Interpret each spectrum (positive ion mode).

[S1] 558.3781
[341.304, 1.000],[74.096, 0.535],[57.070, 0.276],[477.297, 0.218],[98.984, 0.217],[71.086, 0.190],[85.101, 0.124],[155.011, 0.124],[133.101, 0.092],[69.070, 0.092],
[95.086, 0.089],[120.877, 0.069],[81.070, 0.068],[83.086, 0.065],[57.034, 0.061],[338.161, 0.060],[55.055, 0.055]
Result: Best ion formula, uncertain: C33H52NO6+. A better scan would help confirm this. (p = 0.69). It comes off at 502 s.

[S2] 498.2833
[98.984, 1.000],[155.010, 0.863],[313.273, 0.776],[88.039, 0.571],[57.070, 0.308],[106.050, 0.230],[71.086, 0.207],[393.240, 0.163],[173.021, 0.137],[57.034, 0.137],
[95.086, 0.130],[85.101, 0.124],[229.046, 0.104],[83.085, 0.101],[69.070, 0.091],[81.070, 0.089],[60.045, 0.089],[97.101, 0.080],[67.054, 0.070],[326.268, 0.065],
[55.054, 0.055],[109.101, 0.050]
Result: Main product ions: 313.273 C19H37O3+, 155.010 C3H8O5P+, 98.984 H4O4P+, 88.039 C3H6NO2+. Tentatively the lipid LPS 16:0 (C22H44NO9P, [M+H]+). (p = 0.61). It comes off at 502 s.

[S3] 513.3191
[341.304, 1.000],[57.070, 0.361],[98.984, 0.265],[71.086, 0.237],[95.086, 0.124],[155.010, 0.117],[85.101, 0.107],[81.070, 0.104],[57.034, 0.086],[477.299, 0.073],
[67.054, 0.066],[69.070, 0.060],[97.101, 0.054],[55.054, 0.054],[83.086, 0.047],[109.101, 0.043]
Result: Likely the lipid LPG 18:0 (C24H49O9P, [M+H]+). (p = 0.70). It comes off at 502 s.

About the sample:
Organism or sample type: Mus musculus
Mass spectrometer: Q Exactive
Method: Q Exactive
Strain: C57BL/6J
Material: feces
Dataset: Hyperglycemic Gut Antibiotic Resilience
